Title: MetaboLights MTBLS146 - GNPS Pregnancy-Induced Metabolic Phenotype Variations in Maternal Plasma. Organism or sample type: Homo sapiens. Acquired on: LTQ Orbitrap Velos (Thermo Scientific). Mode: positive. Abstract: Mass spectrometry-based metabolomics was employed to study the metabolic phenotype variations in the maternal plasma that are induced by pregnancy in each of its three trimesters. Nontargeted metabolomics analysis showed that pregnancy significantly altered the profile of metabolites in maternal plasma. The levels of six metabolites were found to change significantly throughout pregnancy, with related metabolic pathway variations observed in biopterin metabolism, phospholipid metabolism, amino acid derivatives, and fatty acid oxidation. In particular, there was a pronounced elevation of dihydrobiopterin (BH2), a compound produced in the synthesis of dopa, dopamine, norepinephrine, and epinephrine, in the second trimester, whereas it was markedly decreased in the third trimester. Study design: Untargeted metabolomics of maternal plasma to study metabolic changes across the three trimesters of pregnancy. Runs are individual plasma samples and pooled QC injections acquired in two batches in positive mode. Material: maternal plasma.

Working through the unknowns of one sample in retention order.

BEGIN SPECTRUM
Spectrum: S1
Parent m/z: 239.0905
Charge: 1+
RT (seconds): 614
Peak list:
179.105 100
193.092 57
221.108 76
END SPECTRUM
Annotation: Ion formula probably C12H15O5+. A better scan would help confirm this. Some main peaks are unassigned, so the spectrum may be mixed.

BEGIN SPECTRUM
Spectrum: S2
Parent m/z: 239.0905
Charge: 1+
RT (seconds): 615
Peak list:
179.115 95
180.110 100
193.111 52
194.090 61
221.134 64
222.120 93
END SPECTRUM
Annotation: Ion formula probably C12H15O5+. A better scan would help confirm this. Some main peaks are unassigned, so the spectrum may be mixed.

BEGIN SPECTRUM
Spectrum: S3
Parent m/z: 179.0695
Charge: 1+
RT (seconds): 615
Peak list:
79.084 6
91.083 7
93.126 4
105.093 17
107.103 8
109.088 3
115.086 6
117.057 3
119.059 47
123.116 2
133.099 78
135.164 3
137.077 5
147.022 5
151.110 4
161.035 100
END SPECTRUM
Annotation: Ion formula probably C10H11O3+. A better scan would help confirm this. Some main peaks are unassigned, so the spectrum may be mixed.

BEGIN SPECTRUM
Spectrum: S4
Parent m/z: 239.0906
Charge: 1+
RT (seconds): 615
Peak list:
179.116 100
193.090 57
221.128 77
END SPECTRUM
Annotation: Ion formula probably C12H15O5+. A better scan would help confirm this. Some main peaks are unassigned, so the spectrum may be mixed.

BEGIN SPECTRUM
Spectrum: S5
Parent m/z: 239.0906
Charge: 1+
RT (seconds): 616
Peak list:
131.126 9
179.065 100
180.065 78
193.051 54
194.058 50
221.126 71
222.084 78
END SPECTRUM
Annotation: Ion formula probably C12H15O5+. A better scan would help confirm this. Some main peaks are unassigned, so the spectrum may be mixed.

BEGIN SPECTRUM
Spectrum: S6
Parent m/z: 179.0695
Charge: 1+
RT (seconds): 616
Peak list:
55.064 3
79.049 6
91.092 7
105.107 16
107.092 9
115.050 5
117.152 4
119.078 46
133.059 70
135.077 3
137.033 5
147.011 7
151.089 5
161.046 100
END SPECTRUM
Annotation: Ion formula probably C10H11O3+. A better scan would help confirm this. Some main peaks are unassigned, so the spectrum may be mixed.

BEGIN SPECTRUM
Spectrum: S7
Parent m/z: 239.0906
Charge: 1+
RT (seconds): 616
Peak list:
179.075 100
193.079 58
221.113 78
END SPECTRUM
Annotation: Ion formula probably C12H15O5+. A better scan would help confirm this. Some main peaks are unassigned, so the spectrum may be mixed.

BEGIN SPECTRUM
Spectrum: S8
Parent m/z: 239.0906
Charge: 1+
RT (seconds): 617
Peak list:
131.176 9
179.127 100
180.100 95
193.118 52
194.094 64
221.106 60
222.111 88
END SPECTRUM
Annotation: Ion formula probably C12H15O5+. A better scan would help confirm this. Some main peaks are unassigned, so the spectrum may be mixed.

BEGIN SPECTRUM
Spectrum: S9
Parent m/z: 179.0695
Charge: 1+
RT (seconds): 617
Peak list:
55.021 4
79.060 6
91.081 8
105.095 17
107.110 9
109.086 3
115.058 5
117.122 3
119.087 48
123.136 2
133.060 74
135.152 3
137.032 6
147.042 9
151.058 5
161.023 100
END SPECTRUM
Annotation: Ion formula probably C10H11O3+. A better scan would help confirm this.

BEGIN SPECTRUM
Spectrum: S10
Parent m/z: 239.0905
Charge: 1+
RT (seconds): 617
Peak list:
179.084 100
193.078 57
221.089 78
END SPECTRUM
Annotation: Ion formula probably C12H15O5+. A better scan would help confirm this. Some main peaks are unassigned, so the spectrum may be mixed.

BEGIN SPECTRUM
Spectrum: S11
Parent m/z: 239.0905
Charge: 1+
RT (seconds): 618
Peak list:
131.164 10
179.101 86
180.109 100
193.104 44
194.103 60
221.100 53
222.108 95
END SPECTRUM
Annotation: Ion formula probably C12H15O5+. A better scan would help confirm this. Some main peaks are unassigned, so the spectrum may be mixed.

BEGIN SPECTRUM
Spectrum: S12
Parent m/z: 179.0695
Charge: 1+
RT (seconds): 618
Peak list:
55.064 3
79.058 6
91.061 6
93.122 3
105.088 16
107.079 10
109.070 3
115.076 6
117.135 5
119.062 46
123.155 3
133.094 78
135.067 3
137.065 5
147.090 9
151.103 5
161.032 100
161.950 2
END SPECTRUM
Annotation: Ion formula probably C10H11O3+. A better scan would help confirm this. Some main peaks are unassigned, so the spectrum may be mixed.

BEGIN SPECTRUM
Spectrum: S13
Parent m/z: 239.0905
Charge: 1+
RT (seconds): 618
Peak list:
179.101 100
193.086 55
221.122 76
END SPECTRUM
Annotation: Ion formula probably C12H15O5+. A better scan would help confirm this. Some main peaks are unassigned, so the spectrum may be mixed.

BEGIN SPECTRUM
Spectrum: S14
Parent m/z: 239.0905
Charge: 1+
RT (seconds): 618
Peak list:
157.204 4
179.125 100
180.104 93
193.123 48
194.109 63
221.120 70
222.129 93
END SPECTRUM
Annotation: Ion formula probably C12H15O5+. A better scan would help confirm this. Some main peaks are unassigned, so the spectrum may be mixed.

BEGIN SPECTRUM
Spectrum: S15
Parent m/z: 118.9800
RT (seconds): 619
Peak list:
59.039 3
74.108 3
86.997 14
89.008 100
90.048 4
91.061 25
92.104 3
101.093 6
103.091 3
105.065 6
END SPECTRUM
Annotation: Reads as inorganic or metal-containing ion. A better scan would help confirm this.

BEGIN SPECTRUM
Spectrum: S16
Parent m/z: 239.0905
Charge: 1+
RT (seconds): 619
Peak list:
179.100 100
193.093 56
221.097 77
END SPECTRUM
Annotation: Ion formula probably C12H15O5+. A better scan would help confirm this. Some main peaks are unassigned, so the spectrum may be mixed.

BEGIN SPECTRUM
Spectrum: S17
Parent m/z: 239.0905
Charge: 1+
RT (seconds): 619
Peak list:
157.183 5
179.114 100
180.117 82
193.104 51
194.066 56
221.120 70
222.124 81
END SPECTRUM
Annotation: Ion formula probably C12H15O5+. A better scan would help confirm this. Some main peaks are unassigned, so the spectrum may be mixed.

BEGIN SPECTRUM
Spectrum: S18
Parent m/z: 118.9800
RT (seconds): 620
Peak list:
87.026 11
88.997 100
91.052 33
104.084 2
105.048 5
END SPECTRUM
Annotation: Reads as inorganic or metal-containing ion. A better scan would help confirm this.

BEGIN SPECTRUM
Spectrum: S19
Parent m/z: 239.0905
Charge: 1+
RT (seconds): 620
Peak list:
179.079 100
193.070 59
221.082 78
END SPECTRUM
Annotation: Ion formula probably C12H15O5+. A better scan would help confirm this. Some main peaks are unassigned, so the spectrum may be mixed.
